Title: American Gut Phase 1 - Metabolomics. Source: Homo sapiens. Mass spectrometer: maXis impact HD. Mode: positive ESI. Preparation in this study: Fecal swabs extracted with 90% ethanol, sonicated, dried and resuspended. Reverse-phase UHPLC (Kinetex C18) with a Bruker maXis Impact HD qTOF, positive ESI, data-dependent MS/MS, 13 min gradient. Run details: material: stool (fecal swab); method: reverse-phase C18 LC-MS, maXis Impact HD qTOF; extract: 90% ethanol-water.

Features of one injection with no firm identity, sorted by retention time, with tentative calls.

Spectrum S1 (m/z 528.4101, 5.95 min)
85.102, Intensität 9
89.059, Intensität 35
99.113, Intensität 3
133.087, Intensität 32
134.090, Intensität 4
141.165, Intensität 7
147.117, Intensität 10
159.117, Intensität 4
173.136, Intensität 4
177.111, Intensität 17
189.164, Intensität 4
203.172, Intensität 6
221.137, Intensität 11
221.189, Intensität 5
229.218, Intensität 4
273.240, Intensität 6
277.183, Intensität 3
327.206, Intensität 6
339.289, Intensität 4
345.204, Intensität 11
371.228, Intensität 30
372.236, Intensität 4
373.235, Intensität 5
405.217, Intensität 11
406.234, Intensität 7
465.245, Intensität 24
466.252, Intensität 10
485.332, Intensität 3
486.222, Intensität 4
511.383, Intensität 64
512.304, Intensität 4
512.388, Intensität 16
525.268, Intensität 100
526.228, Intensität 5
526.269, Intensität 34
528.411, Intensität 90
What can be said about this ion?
C26H58NO9+; most likely C26H54O9 as [M+NH4]+. No structure assigned.

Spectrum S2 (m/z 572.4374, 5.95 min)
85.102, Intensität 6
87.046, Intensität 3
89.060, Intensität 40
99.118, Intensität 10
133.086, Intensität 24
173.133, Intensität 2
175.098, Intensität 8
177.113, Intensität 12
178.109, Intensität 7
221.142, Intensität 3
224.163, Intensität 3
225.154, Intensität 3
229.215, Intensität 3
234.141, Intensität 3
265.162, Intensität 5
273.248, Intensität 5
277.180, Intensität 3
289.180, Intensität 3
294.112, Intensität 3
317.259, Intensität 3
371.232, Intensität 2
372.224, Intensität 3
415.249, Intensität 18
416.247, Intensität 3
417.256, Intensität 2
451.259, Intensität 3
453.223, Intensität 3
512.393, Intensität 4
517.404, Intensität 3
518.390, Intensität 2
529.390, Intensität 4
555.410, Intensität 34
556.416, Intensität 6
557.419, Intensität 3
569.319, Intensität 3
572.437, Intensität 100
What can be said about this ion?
Ion formula probably C28H62NO10+. (p = 0.61).
Annotated peaks: 85.102: C6H13+ | 89.060: C4H9O2+ | 175.098: C11H13NO+• | 177.113: C8H17O4+ | 224.163: C13H22NO2+ | 229.215: C14H29O2+ | 265.162: C12H25O6+ | 277.180: C17H25O3+ | 289.180: C18H25O3+ | 372.224: C15H34NO9+ | 416.247: C17H38NO10+ (C11H24 lost) | 555.410: C28H59O10+ (NH3 lost) | 572.437: precursor

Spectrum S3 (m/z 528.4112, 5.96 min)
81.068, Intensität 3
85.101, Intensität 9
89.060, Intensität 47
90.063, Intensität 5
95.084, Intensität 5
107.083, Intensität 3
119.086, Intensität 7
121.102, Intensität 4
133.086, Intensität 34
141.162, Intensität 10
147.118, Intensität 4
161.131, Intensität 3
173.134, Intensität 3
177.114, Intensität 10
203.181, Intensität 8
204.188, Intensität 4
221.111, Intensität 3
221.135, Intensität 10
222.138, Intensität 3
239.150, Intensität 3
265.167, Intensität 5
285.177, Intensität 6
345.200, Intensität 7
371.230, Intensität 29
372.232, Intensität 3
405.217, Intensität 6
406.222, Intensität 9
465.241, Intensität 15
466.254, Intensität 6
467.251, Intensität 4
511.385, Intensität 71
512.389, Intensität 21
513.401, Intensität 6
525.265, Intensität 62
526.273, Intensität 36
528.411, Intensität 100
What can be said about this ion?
C26H58NO9+; most likely C26H54O9 as [M+NH4]+. No structure assigned.

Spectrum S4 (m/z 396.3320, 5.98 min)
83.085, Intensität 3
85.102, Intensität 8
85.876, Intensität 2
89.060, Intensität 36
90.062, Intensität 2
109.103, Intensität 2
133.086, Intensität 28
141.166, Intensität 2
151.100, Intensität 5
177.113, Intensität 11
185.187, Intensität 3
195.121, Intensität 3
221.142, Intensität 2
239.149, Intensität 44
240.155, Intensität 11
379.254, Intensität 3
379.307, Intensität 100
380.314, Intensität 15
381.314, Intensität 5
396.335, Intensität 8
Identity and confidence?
Composition C20H46NO6+; not identified further. This scan alone may not settle the call.

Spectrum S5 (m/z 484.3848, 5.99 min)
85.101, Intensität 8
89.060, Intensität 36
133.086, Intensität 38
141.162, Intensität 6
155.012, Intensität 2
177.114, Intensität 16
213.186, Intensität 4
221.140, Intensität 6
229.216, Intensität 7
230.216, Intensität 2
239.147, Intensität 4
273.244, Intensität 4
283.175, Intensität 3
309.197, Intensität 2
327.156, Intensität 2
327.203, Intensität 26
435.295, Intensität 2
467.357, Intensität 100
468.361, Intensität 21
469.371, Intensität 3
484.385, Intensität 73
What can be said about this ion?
Tentatively CCCCCCCCCCOCCOCCOCCOCCOCCOCCOCCO or a related isomer (C24H50O8, [M+NH4]+). Class: Organooxygen compounds. (p = 0.57).
Structure candidates for C24H50O8 [M+NH4]+, most likely first: CCCCCCCCCCOCCOCCOCCOCCOCCOCCOCCO: 0.57 | CC(C)CCCCCCCOCCOCCOCCOCCOCCOCCOCCO: 0.06 | not listed: 0.37
Annotated peaks: 85.101: C6H13+ | 89.060: C4H9O2+ | 177.114: C11H15NO+• | 229.216: C14H29O2+ | 467.357: C24H51O8+ (NH3 lost) | 484.385: precursor

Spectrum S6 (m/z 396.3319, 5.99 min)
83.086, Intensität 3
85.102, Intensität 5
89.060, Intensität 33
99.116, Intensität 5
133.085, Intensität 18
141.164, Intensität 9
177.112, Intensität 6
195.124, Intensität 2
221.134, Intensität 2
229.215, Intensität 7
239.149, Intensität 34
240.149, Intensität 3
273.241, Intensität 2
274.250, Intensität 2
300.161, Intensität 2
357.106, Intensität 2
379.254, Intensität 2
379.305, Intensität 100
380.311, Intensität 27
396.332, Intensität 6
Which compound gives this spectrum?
Tentatively 2-[2-[2-[2-(2-decoxyethoxy)ethoxy]ethoxy]ethoxy]ethanol, CCCCCCCCCCOCCOCCOCCOCCOCCO or a related isomer (C20H42O6, [M+NH4]+). Class: Organooxygen compounds. (p = 0.51).
Structure candidates for C20H42O6 [M+NH4]+, most likely first: 2-[2-[2-[2-(2-decoxyethoxy)ethoxy]ethoxy]ethoxy]ethanol, CCCCCCCCCCOCCOCCOCCOCCOCCO: 0.35 | CC(C)CCCCCCCOCCOCCOCCOCCOCCO: 0.11 | CCCCCCC(C)CCOCCOCCOCCOCCOCCO: 0.05 | CCCCC(C)CCCCOCCOCCOCCOCCOCCO: 0.05 | CCCCCCCC(C)COCCOCCOCCOCCOCCO: 0.05 | not listed: 0.39
Annotated peaks: 89.060: C4H9O2+ | 99.116: C7H15+ | 141.164: C10H21+ | 177.112: C8H17O4+ | 239.149: C10H23O6+ (C10H23N lost) | 379.305: C20H43O6+ (NH3 lost) | 396.332: precursor

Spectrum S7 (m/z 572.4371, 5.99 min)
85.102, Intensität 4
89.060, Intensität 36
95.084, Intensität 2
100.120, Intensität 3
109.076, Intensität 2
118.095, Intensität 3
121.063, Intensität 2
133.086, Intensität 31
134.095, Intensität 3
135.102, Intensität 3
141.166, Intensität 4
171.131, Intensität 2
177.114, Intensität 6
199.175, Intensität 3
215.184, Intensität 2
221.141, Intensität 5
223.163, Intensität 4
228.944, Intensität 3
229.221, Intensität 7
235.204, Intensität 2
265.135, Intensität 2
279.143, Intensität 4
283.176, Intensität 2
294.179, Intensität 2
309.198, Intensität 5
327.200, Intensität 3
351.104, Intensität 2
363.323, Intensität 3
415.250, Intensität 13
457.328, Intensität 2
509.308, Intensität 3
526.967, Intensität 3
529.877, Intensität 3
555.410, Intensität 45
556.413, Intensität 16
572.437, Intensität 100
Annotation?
Ion formula probably C28H62NO10+. (p = 0.60).
Structure candidates for C28H58O10 [M+NH4]+, most likely first: CCCCCCCCCCOCCOCCOCCOCCOCCOCCOCCOCCOCCO: 0.19 | not listed: 0.81
Annotated peaks: 85.102: C6H13+ | 89.060: C4H9O2+ | 135.102: C6H15O3+ | 177.114: C11H15NO+• | 221.141: C13H19NO2+• | 235.204: C16H27O+ | 279.143: C12H23O7+ | 283.176: C12H27O7+ | 327.200: C14H31O8+ | 555.410: C28H59O10+ (NH3 lost) | 572.437: precursor

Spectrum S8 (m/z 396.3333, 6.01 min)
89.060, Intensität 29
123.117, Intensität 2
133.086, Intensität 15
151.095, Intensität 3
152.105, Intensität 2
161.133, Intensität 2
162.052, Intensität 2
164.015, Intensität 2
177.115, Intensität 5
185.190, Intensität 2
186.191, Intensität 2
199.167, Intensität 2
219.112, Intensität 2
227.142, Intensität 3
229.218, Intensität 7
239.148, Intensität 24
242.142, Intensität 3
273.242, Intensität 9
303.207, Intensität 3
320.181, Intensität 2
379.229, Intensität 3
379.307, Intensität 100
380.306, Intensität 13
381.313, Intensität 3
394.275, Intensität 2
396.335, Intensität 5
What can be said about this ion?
Tentatively 2-[2-[2-[2-(2-decoxyethoxy)ethoxy]ethoxy]ethoxy]ethanol, CCCCCCCCCCOCCOCCOCCOCCOCCO or a related isomer (C20H42O6, [M+NH4]+). Class: Organooxygen compounds. (p = 0.50).
Structure candidates for C20H42O6 [M+NH4]+, most likely first: 2-[2-[2-[2-(2-decoxyethoxy)ethoxy]ethoxy]ethoxy]ethanol, CCCCCCCCCCOCCOCCOCCOCCOCCO: 0.35 | CC(C)CCCCCCCOCCOCCOCCOCCOCCO: 0.11 | CCCCCCC(C)CCOCCOCCOCCOCCOCCO: 0.05 | CCCCC(C)CCCCOCCOCCOCCOCCOCCO: 0.05 | CCCCCCCC(C)COCCOCCOCCOCCOCCO: 0.05 | not listed: 0.39
Annotated peaks: 89.060: C4H9O2+ | 239.148: C10H23O6+ (C10H23N lost) | 379.307: C20H43O6+ (NH3 lost) | 396.335: precursor

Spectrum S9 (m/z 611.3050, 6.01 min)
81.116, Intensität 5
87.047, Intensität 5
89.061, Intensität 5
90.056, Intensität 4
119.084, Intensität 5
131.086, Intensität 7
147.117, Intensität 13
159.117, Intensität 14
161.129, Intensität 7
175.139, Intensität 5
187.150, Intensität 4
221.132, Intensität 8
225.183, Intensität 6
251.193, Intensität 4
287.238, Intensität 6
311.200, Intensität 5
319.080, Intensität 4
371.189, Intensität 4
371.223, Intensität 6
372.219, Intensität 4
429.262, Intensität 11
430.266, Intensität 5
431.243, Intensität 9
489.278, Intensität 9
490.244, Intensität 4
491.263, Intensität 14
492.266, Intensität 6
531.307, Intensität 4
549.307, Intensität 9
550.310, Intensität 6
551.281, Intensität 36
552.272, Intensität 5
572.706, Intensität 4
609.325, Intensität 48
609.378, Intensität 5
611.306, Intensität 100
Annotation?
Ion formula probably C29H48NaO12+. This scan alone may not settle the call. (p = 0.80).
Annotated peaks: 147.117: C11H15+ | 159.117: C12H15+ | 221.132: C17H17+ | 225.183: C12H26NaO2+ | 287.238: C20H31O+ | 311.200: C21H27O2+ | 371.189: C15H31O10+ | 550.310: C28H47NaO9+• | 551.281: C27H44NaO10+ (C2H4O2 lost) | 611.306: precursor

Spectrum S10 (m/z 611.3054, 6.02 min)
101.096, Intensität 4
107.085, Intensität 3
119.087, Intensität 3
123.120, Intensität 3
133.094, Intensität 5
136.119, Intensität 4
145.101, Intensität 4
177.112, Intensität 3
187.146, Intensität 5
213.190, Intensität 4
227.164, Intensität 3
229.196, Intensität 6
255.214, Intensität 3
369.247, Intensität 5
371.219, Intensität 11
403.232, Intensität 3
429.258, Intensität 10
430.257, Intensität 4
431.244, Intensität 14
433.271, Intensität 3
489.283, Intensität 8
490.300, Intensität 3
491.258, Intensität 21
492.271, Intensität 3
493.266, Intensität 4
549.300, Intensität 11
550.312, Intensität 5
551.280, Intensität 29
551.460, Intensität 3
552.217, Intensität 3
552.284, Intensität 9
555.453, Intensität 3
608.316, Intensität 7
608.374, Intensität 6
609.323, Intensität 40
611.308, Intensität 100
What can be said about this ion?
Neutral losses: C6H12O6 to 431.244. Low-mass fragments fit 145.101 C11H13+, 107.085 C8H11+.

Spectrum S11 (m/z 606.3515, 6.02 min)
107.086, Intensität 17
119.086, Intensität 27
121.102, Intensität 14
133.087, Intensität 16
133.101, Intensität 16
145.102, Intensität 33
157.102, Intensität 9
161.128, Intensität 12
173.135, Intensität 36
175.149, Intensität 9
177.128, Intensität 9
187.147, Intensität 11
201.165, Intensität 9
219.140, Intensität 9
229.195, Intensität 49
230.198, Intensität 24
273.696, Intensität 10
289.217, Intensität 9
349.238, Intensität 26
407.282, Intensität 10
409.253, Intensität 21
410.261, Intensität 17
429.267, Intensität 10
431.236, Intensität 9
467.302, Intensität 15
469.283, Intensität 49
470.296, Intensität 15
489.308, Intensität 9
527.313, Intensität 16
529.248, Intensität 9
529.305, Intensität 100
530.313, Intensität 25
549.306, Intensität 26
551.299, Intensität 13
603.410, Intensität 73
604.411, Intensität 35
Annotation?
Ion formula probably C29H52NO12+. This scan alone may not settle the call. (p = 0.80).
Annotated peaks: 107.086: C8H11+ | 121.102: C9H13+ | 145.102: C11H13+ | 177.128: C12H17O+ | 187.147: C14H19+ | 201.165: C15H21+ | 229.195: C17H25+ | 289.217: C19H29O2+ | 349.238: C21H33O4+ | 407.282: C27H37NO2+• | 429.267: C19H41O10+ (C10H11NO2 lost) | 469.283: C28H39NO5+• | 470.296: C21H44NO10+ (C8H8O2 lost) | 530.313: C23H48NO12+ (C6H4 lost)

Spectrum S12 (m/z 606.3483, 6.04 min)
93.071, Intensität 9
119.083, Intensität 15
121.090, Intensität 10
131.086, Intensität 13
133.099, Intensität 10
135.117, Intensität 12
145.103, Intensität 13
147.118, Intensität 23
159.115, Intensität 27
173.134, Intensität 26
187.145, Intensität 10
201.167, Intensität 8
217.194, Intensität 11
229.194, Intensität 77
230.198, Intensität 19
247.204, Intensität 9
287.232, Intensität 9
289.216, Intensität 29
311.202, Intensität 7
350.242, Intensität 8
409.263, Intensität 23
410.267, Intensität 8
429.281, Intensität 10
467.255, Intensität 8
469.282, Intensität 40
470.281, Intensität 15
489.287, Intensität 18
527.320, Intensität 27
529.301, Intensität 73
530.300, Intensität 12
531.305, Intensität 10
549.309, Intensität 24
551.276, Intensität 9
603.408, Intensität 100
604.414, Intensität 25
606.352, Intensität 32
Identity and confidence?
Ion formula probably C29H52NO12+. This scan alone may not settle the call. (p = 0.81).
Annotated peaks: 131.086: C10H11+ | 135.117: C10H15+ | 147.118: C11H15+ | 217.194: C16H25+ | 229.194: C17H25+ | 247.204: C17H27O+ | 289.216: C19H29O2+ | 469.282: C28H39NO5+• | 489.287: C21H45O12+ (C8H7N lost) | 527.320: C28H47O9+ (CH5NO3 lost) | 529.301: C27H45O10+ (C2H7NO2 lost) | 606.352: precursor

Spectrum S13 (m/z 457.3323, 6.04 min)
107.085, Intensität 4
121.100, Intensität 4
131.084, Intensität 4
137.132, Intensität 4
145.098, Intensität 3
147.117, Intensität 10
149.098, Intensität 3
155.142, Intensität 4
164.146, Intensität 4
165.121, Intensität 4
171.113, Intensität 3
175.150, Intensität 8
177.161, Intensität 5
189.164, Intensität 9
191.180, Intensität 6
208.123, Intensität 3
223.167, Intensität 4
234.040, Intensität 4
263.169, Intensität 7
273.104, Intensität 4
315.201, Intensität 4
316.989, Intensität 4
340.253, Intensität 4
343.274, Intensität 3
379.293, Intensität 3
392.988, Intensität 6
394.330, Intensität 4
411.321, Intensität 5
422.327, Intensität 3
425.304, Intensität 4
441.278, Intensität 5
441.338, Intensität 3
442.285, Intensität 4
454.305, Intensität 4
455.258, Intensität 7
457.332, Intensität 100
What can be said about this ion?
Ion formula probably C29H45O4+.

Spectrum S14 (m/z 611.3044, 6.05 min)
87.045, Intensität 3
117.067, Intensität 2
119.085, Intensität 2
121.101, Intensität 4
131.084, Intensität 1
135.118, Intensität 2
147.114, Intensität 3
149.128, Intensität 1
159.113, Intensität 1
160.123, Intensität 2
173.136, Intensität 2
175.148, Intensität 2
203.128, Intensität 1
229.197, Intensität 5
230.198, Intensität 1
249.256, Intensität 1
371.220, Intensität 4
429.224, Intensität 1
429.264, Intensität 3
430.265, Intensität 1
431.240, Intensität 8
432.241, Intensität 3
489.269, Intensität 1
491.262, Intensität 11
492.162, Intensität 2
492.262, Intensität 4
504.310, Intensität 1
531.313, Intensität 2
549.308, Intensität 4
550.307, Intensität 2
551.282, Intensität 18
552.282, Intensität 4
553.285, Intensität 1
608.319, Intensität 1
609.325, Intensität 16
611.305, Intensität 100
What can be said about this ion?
Ion formula probably C29H48NaO12+. This scan alone may not settle the call. (p = 0.80).
Annotated peaks: 87.045: C4H7O2+ | 119.085: C9H11+ | 121.101: C9H13+ | 175.148: C13H19+ | 203.128: C10H19O4+ | 371.220: C21H32NaO4+ | 429.224: C23H34NaO6+ (C6H14O6 lost) | 429.264: C26H37O5+ (C3H11NaO7 lost) | 431.240: C23H36NaO6+ (C6H12O6 lost) | 551.282: C27H44NaO10+ (C2H4O2 lost) | 611.305: precursor

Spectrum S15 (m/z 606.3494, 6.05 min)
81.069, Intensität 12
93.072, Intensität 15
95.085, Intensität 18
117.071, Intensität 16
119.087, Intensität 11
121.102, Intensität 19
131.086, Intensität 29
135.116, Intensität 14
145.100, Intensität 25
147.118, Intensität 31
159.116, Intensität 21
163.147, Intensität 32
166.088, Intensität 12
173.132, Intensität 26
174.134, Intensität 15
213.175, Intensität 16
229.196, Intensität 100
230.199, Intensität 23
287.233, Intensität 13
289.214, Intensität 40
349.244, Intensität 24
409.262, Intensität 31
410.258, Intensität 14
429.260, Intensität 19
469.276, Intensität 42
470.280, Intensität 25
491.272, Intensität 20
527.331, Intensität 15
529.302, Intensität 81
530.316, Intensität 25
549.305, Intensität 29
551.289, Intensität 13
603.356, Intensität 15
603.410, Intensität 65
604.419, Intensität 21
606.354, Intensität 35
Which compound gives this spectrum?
Ion formula probably C29H52NO12+. This scan alone may not settle the call. (p = 0.81).
Annotated peaks: 81.069: C6H9+ | 95.085: C7H11+ | 121.102: C9H13+ | 131.086: C10H11+ | 135.116: C10H15+ | 145.100: C11H13+ | 159.116: C12H15+ | 163.147: C12H19+ | 173.132: C13H17+ | 229.196: C17H25+ | 289.214: C19H29O2+ | 409.262: C26H35NO3+• | 429.260: C26H37O5+ (C3H15NO7 lost) | 469.276: C25H41O8+ (C4H11NO4 lost) | 491.272: C23H41NO10+• | 529.302: C27H45O10+ (C2H7NO2 lost) | 530.316: C23H48NO12+ (C6H4 lost) | 551.289: C25H45NO12+• | 606.354: precursor

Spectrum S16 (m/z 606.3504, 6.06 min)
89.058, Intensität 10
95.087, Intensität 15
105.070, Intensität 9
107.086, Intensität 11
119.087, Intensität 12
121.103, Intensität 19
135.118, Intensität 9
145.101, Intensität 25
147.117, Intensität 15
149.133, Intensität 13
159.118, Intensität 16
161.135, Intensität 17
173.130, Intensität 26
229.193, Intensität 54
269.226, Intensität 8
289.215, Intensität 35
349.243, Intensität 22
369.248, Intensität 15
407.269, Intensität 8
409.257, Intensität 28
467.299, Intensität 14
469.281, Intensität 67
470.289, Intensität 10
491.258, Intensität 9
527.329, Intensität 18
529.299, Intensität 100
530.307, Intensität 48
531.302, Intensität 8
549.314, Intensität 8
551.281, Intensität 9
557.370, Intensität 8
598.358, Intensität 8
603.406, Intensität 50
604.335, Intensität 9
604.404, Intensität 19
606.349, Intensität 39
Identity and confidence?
Ion formula probably C29H52NO12+. This scan alone may not settle the call. (p = 0.81).
Annotated peaks: 105.070: C8H9+ | 107.086: C8H11+ | 145.101: C11H13+ | 147.117: C11H15+ | 159.118: C12H15+ | 269.226: C20H29+ | 289.215: C19H29O2+ | 369.248: C17H37O8+ | 409.257: C23H37O6+ (C6H15NO6 lost) | 467.299: C26H43O7+ (C3H9NO5 lost) | 470.289: C28H40NO5+ (CH12O7 lost) | 529.299: C27H45O10+ (C2H7NO2 lost) | 530.307: C27H46O10+• | 606.349: precursor
